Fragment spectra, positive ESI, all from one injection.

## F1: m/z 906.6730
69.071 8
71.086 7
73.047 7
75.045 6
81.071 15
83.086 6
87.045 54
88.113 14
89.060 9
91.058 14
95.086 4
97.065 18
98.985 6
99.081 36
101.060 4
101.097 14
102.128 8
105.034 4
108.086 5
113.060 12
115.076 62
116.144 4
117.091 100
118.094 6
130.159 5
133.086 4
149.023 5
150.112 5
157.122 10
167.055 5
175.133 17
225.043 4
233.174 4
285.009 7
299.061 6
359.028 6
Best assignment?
Small ions: 130.159 C8H20N+, 117.091 C6H13O2+, 115.076 C6H11O2+, 113.060 C6H9O2+, 102.128 C6H16N+, 101.097 C6H13O+, 99.081 C6H11O+, 97.065 C6H9O+, 89.060 C4H9O2+, 88.113 C5H14N+, 87.045 C4H7O2+, 83.086 C6H11+, 81.071 C6H9+, 75.045 C3H7O2+, 71.086 C5H11+, 69.071 C5H9+. Formula: undetermined. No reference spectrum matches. Retention time: 4126 s.

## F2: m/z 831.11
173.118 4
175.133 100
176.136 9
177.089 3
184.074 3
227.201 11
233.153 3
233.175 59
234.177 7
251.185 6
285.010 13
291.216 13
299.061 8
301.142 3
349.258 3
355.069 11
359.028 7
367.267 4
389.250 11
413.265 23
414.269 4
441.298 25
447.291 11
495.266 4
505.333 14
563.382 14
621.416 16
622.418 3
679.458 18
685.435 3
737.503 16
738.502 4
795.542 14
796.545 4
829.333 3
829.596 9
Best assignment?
Likely siloxane background ion. This scan alone may not settle the call. (p = 0.93). Retention time: 4119 s.

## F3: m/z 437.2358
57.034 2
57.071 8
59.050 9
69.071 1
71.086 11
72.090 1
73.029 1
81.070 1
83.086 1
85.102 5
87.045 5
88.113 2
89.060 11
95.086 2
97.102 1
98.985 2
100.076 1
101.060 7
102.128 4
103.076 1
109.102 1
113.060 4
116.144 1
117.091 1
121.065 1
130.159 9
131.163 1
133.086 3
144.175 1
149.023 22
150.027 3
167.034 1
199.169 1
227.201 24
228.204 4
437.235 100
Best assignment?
Small ions: 130.159 C8H20N+, 116.144 C7H18N+, 113.060 C6H9O2+, 102.128 C6H16N+, 101.060 C5H9O2+, 95.086 C7H11+, 89.060 C4H9O2+, 88.113 C5H14N+, 87.045 C4H7O2+, 85.102 C6H13+, 71.086 C5H11+, 69.071 C5H9+, 59.050 C3H7O+, 57.071 C4H9+, 57.034 C3H5O+. Often a marker: 89.060 (polyethylene glycol unit); isomers are possible. Formula: undetermined. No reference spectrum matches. Retention time: 4119 s.

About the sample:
Species: Theonella swinhoei
Acquired on: Q Exactive
Preparation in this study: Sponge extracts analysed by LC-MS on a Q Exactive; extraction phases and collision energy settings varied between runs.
Data set: Theonella swinhoei (white chemotype)
